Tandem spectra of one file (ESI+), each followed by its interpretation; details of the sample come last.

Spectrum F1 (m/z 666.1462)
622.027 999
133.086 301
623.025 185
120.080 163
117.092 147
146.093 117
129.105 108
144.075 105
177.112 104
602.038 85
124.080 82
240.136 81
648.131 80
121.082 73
By mass alone: 144.075 C5H10N3O2+, 117.092 C6H13O2+. Formula: undetermined. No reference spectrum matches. Eluted at 6.0 min.

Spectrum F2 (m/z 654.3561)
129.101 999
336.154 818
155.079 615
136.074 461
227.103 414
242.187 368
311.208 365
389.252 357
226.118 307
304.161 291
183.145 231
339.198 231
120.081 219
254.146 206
By mass alone: 120.081 C8H10N+. Formula: undetermined. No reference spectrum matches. Eluted at 4.6 min.

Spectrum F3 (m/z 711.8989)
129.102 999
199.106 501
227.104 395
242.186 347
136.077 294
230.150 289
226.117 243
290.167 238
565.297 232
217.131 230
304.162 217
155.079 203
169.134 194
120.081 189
By mass alone: 169.134 C9H17N2O+, 120.081 C8H10N+. Formula: undetermined. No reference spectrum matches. Eluted at 4.4 min.

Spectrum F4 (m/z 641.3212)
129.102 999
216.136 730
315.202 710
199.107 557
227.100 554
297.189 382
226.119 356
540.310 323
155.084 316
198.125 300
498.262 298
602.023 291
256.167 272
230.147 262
Formula: undetermined. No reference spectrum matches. Eluted at 3.6 min.

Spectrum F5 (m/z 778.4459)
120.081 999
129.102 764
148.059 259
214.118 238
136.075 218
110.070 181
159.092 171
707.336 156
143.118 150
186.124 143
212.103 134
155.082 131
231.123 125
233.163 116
By mass alone: 143.118 C7H15N2O+, 120.081 C8H10N+. Formula: undetermined. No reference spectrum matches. Eluted at 6.0 min.

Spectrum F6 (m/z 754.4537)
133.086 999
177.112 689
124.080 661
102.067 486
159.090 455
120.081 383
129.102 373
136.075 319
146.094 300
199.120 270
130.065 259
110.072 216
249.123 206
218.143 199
By mass alone: 130.065 C9H8N+, 120.081 C8H10N+. Formula: undetermined. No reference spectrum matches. Eluted at 6.2 min.

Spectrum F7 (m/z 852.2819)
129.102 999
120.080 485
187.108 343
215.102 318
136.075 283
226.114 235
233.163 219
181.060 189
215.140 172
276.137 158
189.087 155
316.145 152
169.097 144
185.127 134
Formula: undetermined. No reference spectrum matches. Eluted at 6.5 min.

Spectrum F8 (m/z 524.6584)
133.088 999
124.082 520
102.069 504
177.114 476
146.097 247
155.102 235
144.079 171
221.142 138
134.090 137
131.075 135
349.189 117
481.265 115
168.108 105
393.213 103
By mass alone: 146.097 C10H12N+. Formula: undetermined. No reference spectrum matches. Eluted at 5.4 min.

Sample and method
Organism: Homo sapiens
Mass spectrometer: maXis
Preparation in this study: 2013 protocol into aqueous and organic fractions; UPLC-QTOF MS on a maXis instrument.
Method: aqueous extract, maXis
Material: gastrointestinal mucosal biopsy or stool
Dataset: Human dataset
